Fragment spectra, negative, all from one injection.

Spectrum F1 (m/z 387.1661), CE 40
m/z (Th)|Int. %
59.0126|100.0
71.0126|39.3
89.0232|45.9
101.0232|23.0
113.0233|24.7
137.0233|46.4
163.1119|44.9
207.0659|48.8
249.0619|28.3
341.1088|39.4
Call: Unassigned. The spectrum may be mixed. Elutes at 5.3 min.

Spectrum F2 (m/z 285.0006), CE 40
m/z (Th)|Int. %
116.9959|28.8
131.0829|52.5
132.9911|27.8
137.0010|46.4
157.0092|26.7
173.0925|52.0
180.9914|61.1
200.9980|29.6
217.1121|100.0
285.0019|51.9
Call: Not annotated. The spectrum may be mixed. Elutes at 5.3 min.

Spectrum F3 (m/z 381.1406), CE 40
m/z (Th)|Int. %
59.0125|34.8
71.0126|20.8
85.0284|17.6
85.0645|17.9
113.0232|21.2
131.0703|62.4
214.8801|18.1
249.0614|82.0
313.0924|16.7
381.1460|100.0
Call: Unassigned. The spectrum may be mixed. Elutes at 5.3 min.

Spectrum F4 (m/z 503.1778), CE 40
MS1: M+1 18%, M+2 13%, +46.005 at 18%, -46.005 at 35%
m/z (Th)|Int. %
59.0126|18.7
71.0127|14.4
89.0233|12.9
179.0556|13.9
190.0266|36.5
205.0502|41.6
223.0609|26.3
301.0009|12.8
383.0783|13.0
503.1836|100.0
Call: Not annotated. Elutes at 5.3 min.

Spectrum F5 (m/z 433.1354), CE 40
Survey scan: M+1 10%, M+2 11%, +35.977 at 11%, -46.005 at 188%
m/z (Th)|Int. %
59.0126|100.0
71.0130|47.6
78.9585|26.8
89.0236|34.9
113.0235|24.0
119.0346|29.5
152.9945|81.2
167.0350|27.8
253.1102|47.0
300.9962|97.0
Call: Composition C18H25O12-; not identified further. Elutes at 5.3 min.

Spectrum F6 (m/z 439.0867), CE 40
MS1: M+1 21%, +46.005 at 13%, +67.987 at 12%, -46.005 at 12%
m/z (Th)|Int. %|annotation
96.9589|27.0|
113.0247|23.3|C5H5O3-
121.0283|43.7|C7H5O2-
134.0371|13.9|C8H6O2-•
160.0157|48.1|
175.0394|72.9|C10H7O3-
193.0526|21.4|
249.0642|15.5|
300.9970|21.5|
371.0979|100.0|
Call: Best ion formula, uncertain: C17H20NaO12-. This ion alone may not settle the call. Confidence 0.87. Elutes at 5.4 min.

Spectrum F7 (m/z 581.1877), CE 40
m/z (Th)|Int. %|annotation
59.0126|49.8|C2H3O2-
71.0132|28.1|C3H3O2-
89.0238|25.4|C3H5O3-
101.0239|21.0|C4H5O3-
162.0335|20.1|
177.0544|40.1|C10H9O3-
193.0504|43.0|C10H9O4-
214.8271|100.0|
300.9911|27.6|
419.1770|33.0|
Call: Likely formula C26H32O12 ([M+HCOO]-, ion C27H33O14-). This ion alone may not settle the call. Confidence 0.92. The spectrum may be mixed. Elutes at 5.3 min.

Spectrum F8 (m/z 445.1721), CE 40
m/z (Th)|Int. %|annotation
59.0126|48.5|C2H3O2-
71.0127|32.2|C3H3O2-
75.0083|19.5|C2H3O3-
85.0284|31.0|C4H5O2-
89.0239|20.9|C3H5O3-
96.9589|100.0|
101.0243|20.2|C4H5O3-
113.0232|39.2|C5H5O3-
300.9878|43.4|
399.1733|19.5|
Call: Composition C20H29O11-; not identified further. Confidence 1.00. The spectrum may be mixed. Elutes at 5.3 min.

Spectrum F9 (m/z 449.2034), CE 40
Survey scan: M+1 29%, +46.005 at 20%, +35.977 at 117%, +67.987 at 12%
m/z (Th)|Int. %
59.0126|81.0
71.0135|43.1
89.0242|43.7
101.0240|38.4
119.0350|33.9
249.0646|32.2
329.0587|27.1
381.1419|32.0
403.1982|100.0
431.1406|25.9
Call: No confident match or formula. Elutes at 5.4 min.

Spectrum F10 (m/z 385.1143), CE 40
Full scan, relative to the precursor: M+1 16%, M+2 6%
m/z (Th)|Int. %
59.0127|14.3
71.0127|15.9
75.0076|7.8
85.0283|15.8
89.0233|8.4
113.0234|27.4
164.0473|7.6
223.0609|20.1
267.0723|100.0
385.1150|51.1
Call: Mass differences fit C6H10O5 to 223.0609. Elutes at 5.4 min.

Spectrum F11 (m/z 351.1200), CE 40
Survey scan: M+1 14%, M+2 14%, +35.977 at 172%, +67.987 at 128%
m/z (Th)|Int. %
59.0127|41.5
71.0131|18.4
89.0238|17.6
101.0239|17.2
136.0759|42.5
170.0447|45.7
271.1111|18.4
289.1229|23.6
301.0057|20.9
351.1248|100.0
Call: Not annotated. Elutes at 5.3 min.

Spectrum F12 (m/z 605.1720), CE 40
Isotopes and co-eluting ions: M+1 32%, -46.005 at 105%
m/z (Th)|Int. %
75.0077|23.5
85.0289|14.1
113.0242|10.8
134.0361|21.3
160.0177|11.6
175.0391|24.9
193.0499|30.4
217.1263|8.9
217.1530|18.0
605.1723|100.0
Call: No annotation. Elutes at 5.3 min.

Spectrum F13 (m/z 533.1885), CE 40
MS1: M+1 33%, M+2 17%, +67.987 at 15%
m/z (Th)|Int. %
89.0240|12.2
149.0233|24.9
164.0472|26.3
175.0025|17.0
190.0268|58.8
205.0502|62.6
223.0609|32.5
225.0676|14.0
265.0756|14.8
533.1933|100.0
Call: Formula candidates: C24H29N4O10- (92% of fragment height). Elutes at 5.3 min.

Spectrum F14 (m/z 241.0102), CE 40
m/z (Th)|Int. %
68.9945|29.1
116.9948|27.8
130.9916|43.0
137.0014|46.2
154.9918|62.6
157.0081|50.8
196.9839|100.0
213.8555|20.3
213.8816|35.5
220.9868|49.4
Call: Not annotated. The spectrum may be mixed. Elutes at 5.3 min.

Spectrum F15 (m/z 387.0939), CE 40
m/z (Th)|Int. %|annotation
59.0126|100.0|C2H3O2-
71.0127|23.6|C3H3O2-
89.0232|32.3|C3H5O3-
113.0234|15.9|C5H5O3-
137.0235|28.9|C7H5O3-
163.1121|41.0|C11H15O-
207.0665|25.9|
249.0609|19.0|C9H13O8-
300.9971|16.2|
341.1090|38.7|
Call: Best ion formula, uncertain: C16H19O11-. Confidence 0.64. The spectrum may be mixed. Elutes at 5.3 min.

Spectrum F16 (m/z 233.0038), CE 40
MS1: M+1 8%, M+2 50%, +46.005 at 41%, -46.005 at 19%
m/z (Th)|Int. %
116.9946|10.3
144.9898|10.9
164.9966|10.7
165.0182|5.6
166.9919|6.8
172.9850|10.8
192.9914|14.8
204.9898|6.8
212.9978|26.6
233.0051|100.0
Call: Unassigned. Elutes at 5.4 min.

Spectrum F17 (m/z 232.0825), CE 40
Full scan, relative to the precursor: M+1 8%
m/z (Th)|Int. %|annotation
71.0127|9.6|C3H3O2-
88.0392|23.2|C3H6NO2-
109.0158|22.3|C5H3NO2-•
116.0706|100.0|C5H10NO2- (piece *NC(C(=O)O)C(C)C)
126.0915|15.6|C7H12NO-
128.0706|15.5|C6H10NO2-
170.0817|8.3|C8H12NO3-
196.0609|44.8|C9H10NO4-
214.0717|26.6|C9H12NO5-
232.0833|15.3|precursor
Call: Likely CC(C)C(NC(=O)C(O)CC(=O)O)C(=O)O (C9H15NO6, [M-H]-). Confidence 0.74. Elutes at 5.3 min.
Possible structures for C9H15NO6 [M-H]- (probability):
- CC(C)C(NC(=O)C(O)CC(=O)O)C(=O)O 74%
- not listed 26%

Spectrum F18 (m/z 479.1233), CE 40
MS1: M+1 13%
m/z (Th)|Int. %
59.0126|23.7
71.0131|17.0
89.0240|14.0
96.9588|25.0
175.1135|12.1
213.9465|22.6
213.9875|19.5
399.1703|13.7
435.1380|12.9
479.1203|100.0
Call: Composition C19H27O12S-; not identified further. A better scan would help confirm this. Elutes at 5.3 min.

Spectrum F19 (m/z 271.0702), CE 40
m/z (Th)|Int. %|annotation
72.0080|5.6|C2H2NO2-
74.0234|7.5|C2H4NO2-
116.0495|32.1|C8H6N-
130.0649|5.3|C9H8N-
142.0652|10.0|C10H8N-
147.0057|5.0|C6H4NaO3-
153.0548|6.5|C8H9O3-
159.0921|9.3|C10H11N2-
203.0821|100.0|C11H11N2O2-
225.0643|35.0|
Call: Best ion formula, uncertain: C12H12N2NaO4-. This ion alone may not settle the call. Confidence 0.88. The spectrum may be mixed. Elutes at 5.4 min.

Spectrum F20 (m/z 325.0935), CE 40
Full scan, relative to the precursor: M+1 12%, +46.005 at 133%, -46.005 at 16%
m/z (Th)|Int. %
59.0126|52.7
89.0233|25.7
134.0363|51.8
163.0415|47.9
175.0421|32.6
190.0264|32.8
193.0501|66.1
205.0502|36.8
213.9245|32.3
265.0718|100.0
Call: Mass differences fit C2H4O2 to 265.0718, C5H8O4 to 193.0501. Elutes at 5.4 min.

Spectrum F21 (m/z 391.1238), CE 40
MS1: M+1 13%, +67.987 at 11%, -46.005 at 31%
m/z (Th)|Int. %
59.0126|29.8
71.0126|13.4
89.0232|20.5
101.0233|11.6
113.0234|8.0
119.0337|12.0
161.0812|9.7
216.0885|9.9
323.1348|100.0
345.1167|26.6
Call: Best ion formula, uncertain: C14H24NaO11-. This ion alone may not settle the call. Elutes at 5.4 min.

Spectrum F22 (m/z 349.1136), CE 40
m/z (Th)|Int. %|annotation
59.0127|12.1|C2H3O2-
71.0126|8.7|C3H3O2-
75.0075|9.2|C2H3O3-
85.0283|10.3|C4H5O2-
99.0076|6.5|C4H3O3-
99.0440|57.8|C5H7O2-
113.0233|16.0|C5H5O3-
193.0500|6.9|
249.0613|15.3|
349.1137|100.0|precursor
Call: Composition C14H21O10-; not identified further. A better scan would help confirm this. Confidence 0.94. The spectrum may be mixed. Elutes at 5.4 min.

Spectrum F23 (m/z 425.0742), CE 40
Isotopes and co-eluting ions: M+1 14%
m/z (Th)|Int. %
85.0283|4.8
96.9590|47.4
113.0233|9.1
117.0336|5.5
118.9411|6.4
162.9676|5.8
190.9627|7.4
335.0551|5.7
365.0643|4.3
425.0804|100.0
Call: No annotation. Elutes at 5.3 min.

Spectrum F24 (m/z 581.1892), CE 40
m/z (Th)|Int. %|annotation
59.0127|100.0|C2H3O2-
71.0126|62.9|C3H3O2-
89.0232|46.1|C3H5O3-
101.0235|37.4|C4H5O3-
138.0316|40.4|C7H6O3-•
177.0560|33.5|
193.0508|36.1|
301.0078|35.7|
373.1299|65.2|
419.1745|90.1|
Call: Likely formula C26H32O12 ([M+HCOO]-, ion C27H33O14-). This ion alone may not settle the call. Confidence 0.89. The spectrum may be mixed. Elutes at 5.3 min.

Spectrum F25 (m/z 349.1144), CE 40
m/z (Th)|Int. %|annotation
59.0127|19.7|C2H3O2-
71.0132|10.1|C3H3O2-
75.0077|11.0|C2H3O3-
85.0282|12.4|C4H5O2-
99.0440|57.3|C5H7O2-
113.0235|21.1|C5H5O3-
259.0211|10.1|
300.9886|13.5|
303.0095|13.4|
349.1127|100.0|precursor
Call: Likely formula C14H22O10 ([M-H]-, ion C14H21O10-). Confidence 0.90. The spectrum may be mixed. Elutes at 5.3 min.

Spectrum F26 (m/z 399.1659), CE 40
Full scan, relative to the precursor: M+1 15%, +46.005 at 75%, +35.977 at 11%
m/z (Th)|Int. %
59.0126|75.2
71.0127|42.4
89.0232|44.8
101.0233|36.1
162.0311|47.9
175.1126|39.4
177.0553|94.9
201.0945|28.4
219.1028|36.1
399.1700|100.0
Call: Unknown. Elutes at 5.3 min.

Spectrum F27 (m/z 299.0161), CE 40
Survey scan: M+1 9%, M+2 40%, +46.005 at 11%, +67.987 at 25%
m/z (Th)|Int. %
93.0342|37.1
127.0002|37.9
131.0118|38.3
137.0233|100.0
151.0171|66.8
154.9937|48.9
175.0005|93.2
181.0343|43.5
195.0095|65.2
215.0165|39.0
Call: No confident match or formula. Elutes at 5.3 min.

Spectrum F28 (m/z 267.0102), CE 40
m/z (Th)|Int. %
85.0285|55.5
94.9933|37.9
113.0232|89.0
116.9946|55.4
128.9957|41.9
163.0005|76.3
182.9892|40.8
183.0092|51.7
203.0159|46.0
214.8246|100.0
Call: Not annotated. The spectrum may be mixed. Elutes at 5.3 min.

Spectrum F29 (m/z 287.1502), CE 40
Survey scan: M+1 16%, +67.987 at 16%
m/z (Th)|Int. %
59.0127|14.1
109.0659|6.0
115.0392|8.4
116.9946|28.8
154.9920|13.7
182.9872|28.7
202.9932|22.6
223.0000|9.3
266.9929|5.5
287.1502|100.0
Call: No annotation. Elutes at 5.4 min.

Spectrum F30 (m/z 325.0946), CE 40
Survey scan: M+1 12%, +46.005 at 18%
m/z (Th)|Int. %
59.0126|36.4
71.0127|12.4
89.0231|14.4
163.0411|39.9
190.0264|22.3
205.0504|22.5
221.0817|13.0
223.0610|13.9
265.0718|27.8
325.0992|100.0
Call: Mass differences fit C2H4O2 to 265.0718, C6H10O5 to 163.0411. Elutes at 5.3 min.

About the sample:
Species: Triticum aestivum
MS platform: Thermo Q Exactive HF-X Orbitrap
Sample: material: grain; strain: Zhoumai 22; method: negative polarity, C18; extract: 80% methanol; chromatography: Reversed phase; Thermo Hypersil GOLD C18 (100 x 2.1mm, 1.9um); cultivar: ZM22
Project: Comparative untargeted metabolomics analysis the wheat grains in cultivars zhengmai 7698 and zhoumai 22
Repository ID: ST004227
